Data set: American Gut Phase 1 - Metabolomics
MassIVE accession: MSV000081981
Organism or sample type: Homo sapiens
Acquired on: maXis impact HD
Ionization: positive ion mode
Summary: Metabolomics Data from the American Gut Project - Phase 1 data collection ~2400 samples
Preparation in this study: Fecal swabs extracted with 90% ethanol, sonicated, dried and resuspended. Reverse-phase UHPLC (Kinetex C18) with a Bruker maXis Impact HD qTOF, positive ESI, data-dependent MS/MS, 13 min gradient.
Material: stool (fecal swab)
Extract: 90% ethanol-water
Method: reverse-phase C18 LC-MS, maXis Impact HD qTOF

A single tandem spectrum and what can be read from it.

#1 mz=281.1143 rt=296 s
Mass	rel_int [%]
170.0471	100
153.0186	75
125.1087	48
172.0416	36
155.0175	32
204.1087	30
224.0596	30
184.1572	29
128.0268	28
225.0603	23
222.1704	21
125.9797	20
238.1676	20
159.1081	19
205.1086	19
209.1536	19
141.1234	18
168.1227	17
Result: Unassigned.
